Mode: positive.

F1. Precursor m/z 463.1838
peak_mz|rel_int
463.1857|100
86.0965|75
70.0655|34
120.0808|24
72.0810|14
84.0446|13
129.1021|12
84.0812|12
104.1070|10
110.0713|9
Fragments: 86.0965 C5H12N+, 70.0655 C4H8N+. Tentatively Diferuloyl putrescine, COc1cc(C=CC(=O)NCCCCNC(=O)C=Cc2ccc(O)c(OC)c2)ccc1O (C24H28N2O6, [M+Na]+). Likely class: Cinnamic acids and derivatives. Retention 3.5 min.
Structure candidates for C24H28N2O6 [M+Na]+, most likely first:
Diferuloyl putrescine, COc1cc(C=CC(=O)NCCCCNC(=O)C=Cc2ccc(O)c(OC)c2)ccc1O 66%
COc1ccc(C=CC(=O)NCCCCNC(=O)C=Cc2ccc(OC)c(O)c2)cc1O 5%
other 29%

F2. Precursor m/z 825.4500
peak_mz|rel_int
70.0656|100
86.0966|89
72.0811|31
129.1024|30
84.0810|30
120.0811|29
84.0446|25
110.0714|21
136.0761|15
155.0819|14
Ion formula probably C41H61N8O10+. This scan alone may not settle the call. Retention 3.6 min.

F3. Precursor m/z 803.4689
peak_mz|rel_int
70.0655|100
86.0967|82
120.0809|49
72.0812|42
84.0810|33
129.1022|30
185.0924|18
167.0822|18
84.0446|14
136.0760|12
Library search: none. No confident formula. Fragments with one fitting formula: 120.0809 C8H10N+, 86.0967 C5H12N+, 84.0810 C5H10N+, 72.0812 C4H10N+, 70.0655 C4H8N+. Possible markers: 120.0809 (phenylalanine immonium), 86.0967 (leucine or isoleucine immonium), 84.0810 (lysine or pipecolate immonium). Retention 3.7 min.

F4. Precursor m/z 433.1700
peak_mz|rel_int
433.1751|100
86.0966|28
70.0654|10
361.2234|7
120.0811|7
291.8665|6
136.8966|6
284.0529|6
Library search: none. No confident formula. Fragments with one fitting formula: 120.0811 C8H10N+, 86.0966 C5H12N+, 70.0654 C4H8N+. Possible markers: 120.0811 (phenylalanine immonium), 86.0966 (leucine or isoleucine immonium), 70.0654 (proline immonium). Retention 3.7 min.

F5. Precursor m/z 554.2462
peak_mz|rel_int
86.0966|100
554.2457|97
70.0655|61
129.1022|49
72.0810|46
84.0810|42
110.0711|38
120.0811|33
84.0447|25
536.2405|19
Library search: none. No confident formula. Fragments with one fitting formula: 129.1022 C6H13N2O+, 86.0966 C5H12N+, 84.0810 C5H10N+, 72.0810 C4H10N+, 70.0655 C4H8N+. Possible markers: 86.0966 (leucine or isoleucine immonium), 84.0810 (lysine or pipecolate immonium), 70.0655 (proline immonium). Retention 3.7 min.

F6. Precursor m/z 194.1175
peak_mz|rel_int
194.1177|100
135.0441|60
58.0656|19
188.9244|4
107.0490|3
Fragment formulas: 135.0441 C8H7O2+, 107.0490 C7H7O+, 58.0656 C3H8N+. Tentatively (4-carboxyphenyl)methyl-trimethylazanium, C[N+](C)(C)Cc1ccc(C(=O)O)cc1 (C11H16NO2, [M]+). Retention 3.7 min.
Structure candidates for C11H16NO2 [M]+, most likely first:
(4-carboxyphenyl)methyl-trimethylazanium, C[N+](C)(C)Cc1ccc(C(=O)O)cc1 57%
(3-carboxyphenyl)methyl-trimethylazanium, C[N+](C)(C)Cc1cccc(C(=O)O)c1 6%
other 37%

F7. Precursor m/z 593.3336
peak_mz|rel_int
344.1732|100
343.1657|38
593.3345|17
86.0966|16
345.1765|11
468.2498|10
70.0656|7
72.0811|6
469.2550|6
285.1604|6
Peaks explained: 468.2498 C26H34N3O5+, 343.1657 C19H23N2O4+, 86.0966 C5H12N+. Ion C33H45N4O6+, likely [M+H]+ of C33H44N4O6; structure open. Retention 3.8 min.
Structure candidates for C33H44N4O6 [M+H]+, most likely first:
CCC1=C(C)C(Cc2[nH]c(C=C3N=C(CC4NC(=O)C(C)C4CC)C(C)=C3CCC(=O)O)c(CCC(=O)O)c2C)NC1=O (in silico) 16%
other 84%

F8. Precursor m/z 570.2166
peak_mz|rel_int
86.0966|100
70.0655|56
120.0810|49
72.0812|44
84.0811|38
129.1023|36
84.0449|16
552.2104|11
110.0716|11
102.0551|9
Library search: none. No confident formula. Fragments with one fitting formula: 120.0810 C8H10N+, 86.0966 C5H12N+, 84.0811 C5H10N+, 72.0812 C4H10N+, 70.0655 C4H8N+. Possible markers: 120.0810 (phenylalanine immonium), 86.0966 (leucine or isoleucine immonium), 84.0811 (lysine or pipecolate immonium). Retention 3.8 min.

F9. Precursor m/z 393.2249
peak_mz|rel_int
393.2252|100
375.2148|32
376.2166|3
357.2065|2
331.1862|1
Tentatively 6-keto-PGF1a, CCCCCC(O)C=CC1C(O)CC(O)C1CC(=O)CCCCC(=O)O (C20H34O6, [M+Na]+). Retention 3.9 min.
Structure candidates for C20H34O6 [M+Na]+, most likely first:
6-keto-PGF1a, CCCCCC(O)C=CC1C(O)CC(O)C1CC(=O)CCCCC(=O)O 65%
TXB2, CCCCCC(O)C=CC1OC(O)CC(O)C1CC=CCCCC(=O)O 12%
19R-Hydroxy-PGE1, CC(O)CCCC(O)C=CC1C(O)CC(=O)C1CCCCCCC(=O)O 6%
other 17%

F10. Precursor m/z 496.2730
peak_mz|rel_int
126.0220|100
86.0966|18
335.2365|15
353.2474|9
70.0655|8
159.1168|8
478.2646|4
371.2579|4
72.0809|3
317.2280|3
Main product ions: 353.2474 C24H33O2+, 335.2365 C24H31O+, 159.1168 C12H15+, 126.0220 C2H8NO3S+, 86.0966 C5H12N+, 70.0655 C4H8N+. Ion C26H42NO6S+, likely [M+H]+ of C26H41NO6S; structure open. Retention 3.9 min.

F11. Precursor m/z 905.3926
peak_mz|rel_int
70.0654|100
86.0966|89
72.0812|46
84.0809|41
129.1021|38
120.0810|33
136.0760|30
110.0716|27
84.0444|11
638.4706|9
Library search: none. No confident formula. Fragments with one fitting formula: 129.1021 C6H13N2O+, 86.0966 C5H12N+, 84.0809 C5H10N+, 72.0812 C4H10N+, 70.0654 C4H8N+. Possible markers: 86.0966 (leucine or isoleucine immonium), 84.0809 (lysine or pipecolate immonium), 70.0654 (proline immonium). Retention 3.9 min.

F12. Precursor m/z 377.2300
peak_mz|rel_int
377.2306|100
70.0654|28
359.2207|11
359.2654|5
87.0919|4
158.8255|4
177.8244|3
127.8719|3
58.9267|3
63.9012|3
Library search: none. No confident formula. Precursor loses H2O to 359.2207. Fragments with one fitting formula: 87.0919 C4H11N2+, 70.0654 C4H8N+. Possible markers: 70.0654 (proline immonium). Retention 4.4 min.

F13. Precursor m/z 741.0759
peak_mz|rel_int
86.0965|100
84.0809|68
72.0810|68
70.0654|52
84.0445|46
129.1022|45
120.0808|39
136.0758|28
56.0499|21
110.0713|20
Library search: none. No confident formula. Fragments with one fitting formula: 86.0965 C5H12N+, 84.0809 C5H10N+, 84.0445 C4H6NO+, 72.0810 C4H10N+, 70.0654 C4H8N+. Possible markers: 86.0965 (leucine or isoleucine immonium), 84.0809 (lysine or pipecolate immonium), 84.0445 (glutamate or glutamine fragment). Retention 4.7 min.

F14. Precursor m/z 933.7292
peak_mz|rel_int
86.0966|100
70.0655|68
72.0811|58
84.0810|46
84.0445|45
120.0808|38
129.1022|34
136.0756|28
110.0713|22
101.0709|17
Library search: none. No confident formula. Fragments with one fitting formula: 86.0966 C5H12N+, 84.0810 C5H10N+, 84.0445 C4H6NO+, 72.0811 C4H10N+, 70.0655 C4H8N+. Possible markers: 86.0966 (leucine or isoleucine immonium), 84.0810 (lysine or pipecolate immonium), 84.0445 (glutamate or glutamine fragment). Retention 4.9 min.

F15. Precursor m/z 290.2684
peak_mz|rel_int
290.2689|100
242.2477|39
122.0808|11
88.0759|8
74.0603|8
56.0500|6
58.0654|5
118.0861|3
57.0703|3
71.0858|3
Assigned ions: 242.2477 C15H32NO+, 122.0808 C4H12NO3+. Ion C16H36NO3+, likely [M+H]+ of C16H35NO3; structure open. Retention 5.0 min.
Structure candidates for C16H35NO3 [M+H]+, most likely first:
N,N-bis(2-hydroxyethyl)dodecan-1-amine oxide, CCCCCCCCCCCC[N+]([O-])(CCO)CCO 49%
other 51%

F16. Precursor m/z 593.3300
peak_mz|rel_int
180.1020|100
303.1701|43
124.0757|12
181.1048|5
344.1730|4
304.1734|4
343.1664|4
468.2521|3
Peaks explained: 303.1701 C17H23N2O3+, 180.1020 C10H14NO2+, 124.0757 C7H10NO+. Tentatively Urobilinogen, CCC1=C(C)C(Cc2[nH]c(Cc3[nH]c(CC4NC(=O)C(C)=C4CC)c(C)c3CCC(=O)O)c(CCC(=O)O)c2C)NC1=O (C33H44N4O6, [M+H]+). Retention 5.0 min.
Structure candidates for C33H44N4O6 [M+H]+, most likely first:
Urobilinogen, CCC1=C(C)C(Cc2[nH]c(Cc3[nH]c(CC4NC(=O)C(C)=C4CC)c(C)c3CCC(=O)O)c(CCC(=O)O)c2C)NC1=O 70%
CCC1=C(C)C(Cc2[nH]c(Cc3[nH]c(CC4NC(=O)C(CC)=C4C)c(C)c3CCC(=O)O)c(CCC(=O)O)c2C)NC1=O 6%
other 24%

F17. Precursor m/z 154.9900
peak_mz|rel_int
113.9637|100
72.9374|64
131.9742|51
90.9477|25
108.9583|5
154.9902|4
Reads as inorganic or metal-containing ion. Retention 5.1 min.

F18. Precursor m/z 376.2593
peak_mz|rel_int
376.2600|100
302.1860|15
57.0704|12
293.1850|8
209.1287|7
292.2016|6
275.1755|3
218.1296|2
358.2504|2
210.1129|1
Peaks explained: 302.1860 C17H24N3O2+, 292.2016 C16H26N3O2+, 275.1755 C16H23N2O2+, 218.1296 C12H16N3O+, 209.1287 C11H17N2O2+, 57.0704 C4H9+. [M+H]+ of C21H33N3O3, probably CC(C)(C)C(=O)Nc1cc(NC(=O)C(C)(C)C)cc(NC(=O)C(C)(C)C)c1. Likely class: Benzene and substituted derivatives. Retention 5.3 min.
Structure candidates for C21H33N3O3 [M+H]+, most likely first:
CC(C)(C)C(=O)Nc1cc(NC(=O)C(C)(C)C)cc(NC(=O)C(C)(C)C)c1 76%
other 24%

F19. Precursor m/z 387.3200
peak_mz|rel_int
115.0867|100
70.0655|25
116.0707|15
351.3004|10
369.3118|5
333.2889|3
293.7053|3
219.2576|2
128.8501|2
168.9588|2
Fragment formulas: 116.0707 C5H10NO2+, 115.0867 C5H11N2O+, 70.0655 C4H8N+. Tentatively 3-hydroxyhexadecanoyl ornithine, CCCCCCCCCCCCCC(O)CC(=O)NC(CCCN)C(=O)O or a related isomer (C21H42N2O4, [M+H]+). Retention 5.4 min.
Structure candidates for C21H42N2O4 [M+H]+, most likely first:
3-hydroxyhexadecanoyl ornithine, CCCCCCCCCCCCCC(O)CC(=O)NC(CCCN)C(=O)O 56%
other 44%

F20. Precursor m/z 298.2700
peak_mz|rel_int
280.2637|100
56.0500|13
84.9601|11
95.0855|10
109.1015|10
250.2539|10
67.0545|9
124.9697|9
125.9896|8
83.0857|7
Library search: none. No confident formula. Fragments with one fitting formula: 95.0855 C7H11+, 83.0857 C6H11+, 67.0545 C5H7+, 56.0500 C3H6N+. Retention 5.4 min.

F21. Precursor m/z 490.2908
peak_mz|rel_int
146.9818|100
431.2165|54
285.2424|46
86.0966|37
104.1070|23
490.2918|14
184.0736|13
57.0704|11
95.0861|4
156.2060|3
Assigned ions: 431.2165 C19H37NaO7P+, 146.9818 C2H5NaO4P+. A weak lead: LPC 14:0, C22H46NO7P, [M+Na]+. Retention 5.5 min.

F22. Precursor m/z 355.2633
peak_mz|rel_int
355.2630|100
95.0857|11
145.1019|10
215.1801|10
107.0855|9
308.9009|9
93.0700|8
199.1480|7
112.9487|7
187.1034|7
Main product ions: 215.1801 C16H23+, 145.1019 C11H13+, 107.0855 C8H11+, 95.0857 C7H11+. The ion is C24H35O2+. Retention 5.5 min.
Structure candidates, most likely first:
Apocholic acid, CC(CCC(=O)O)C1CCC2=C3CCC4CC(O)CCC4(C)C3CC(O)C21C as [M+H-2H2O]+ 28%
CC12CCC(O)CC1=CC(=O)C1C2CCC2(C)C(C3=CCCC3)CCC12 as [M+H]+ 4%
3a,7k-chenodeoxy-cholic-acid, CC(CCC(=O)O)C1CCC2C3C(=O)CC4CC(O)CCC4(C)C3CCC12C as [M+H-2H2O]+ 3%
other 65%

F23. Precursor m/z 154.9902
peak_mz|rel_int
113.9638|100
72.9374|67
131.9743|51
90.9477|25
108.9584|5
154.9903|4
Reads as inorganic or metal-containing ion. Retention 5.6 min.

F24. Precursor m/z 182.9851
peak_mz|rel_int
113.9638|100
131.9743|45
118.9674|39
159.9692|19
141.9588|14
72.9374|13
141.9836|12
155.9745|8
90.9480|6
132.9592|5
Reads as inorganic or metal-containing ion. Retention 5.6 min.

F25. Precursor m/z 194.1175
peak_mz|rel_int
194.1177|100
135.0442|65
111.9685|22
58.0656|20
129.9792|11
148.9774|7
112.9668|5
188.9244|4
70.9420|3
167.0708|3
Ion C11H16NO2+, likely [M]+ of C11H16NO2; structure open. Retention 5.6 min.
Structure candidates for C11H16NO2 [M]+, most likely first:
(4-carboxyphenyl)methyl-trimethylazanium, C[N+](C)(C)Cc1ccc(C(=O)O)cc1 51%
other 49%

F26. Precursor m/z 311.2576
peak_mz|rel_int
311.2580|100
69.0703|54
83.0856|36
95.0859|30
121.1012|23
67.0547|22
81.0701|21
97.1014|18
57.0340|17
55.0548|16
Fragments: 95.0859 C7H11+, 83.0856 C6H11+, 69.0703 C5H9+. Ion C19H35O3+, likely [M+H-H2O]+ of C19H36O4; structure open. Retention 5.6 min.

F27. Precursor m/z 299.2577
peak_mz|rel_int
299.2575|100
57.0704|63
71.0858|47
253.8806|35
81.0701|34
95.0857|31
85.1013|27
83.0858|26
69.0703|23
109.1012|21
Peaks explained: 95.0857 C7H11+, 85.1013 C6H13+, 83.0858 C6H11+, 81.0701 C6H9+, 71.0858 C5H11+, 57.0704 C4H9+. A weak lead: MG 15:0, C18H36O4, [M+H-H2O]+. Retention 5.7 min.

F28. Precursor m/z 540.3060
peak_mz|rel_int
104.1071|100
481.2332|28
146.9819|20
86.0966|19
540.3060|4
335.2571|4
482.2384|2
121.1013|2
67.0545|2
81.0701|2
Main product ions: 481.2332 C23H39NaO7P+, 146.9819 C2H5NaO4P+, 104.1071 C5H14NO+, 86.0966 C5H12N+. Ion C26H48NNaO7P+, likely [M+Na]+ of C26H48NO7P; structure open. Retention 5.7 min.

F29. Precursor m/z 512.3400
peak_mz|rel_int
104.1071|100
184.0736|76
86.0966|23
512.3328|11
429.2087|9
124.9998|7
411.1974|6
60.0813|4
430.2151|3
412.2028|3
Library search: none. No confident formula. Fragments with one fitting formula: 104.1071 C5H14NO+, 86.0966 C5H12N+. Possible markers: 104.1071 (choline). Retention 5.7 min.

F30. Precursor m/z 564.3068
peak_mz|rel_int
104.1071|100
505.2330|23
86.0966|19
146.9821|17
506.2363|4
Fragments: 505.2330 C25H39NaO7P+, 146.9821 C2H5NaO4P+, 104.1071 C5H14NO+, 86.0966 C5H12N+. A weak lead: LPC 20:5, C28H48NO7P, [M+Na]+. Retention 5.7 min.

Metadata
Species: Mus musculus
Acquired on: Q Exactive
Sample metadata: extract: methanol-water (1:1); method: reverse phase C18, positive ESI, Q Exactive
Dataset: ABX 3D Mouse Plates 1-16
Keywords: 3DMouse
MassIVE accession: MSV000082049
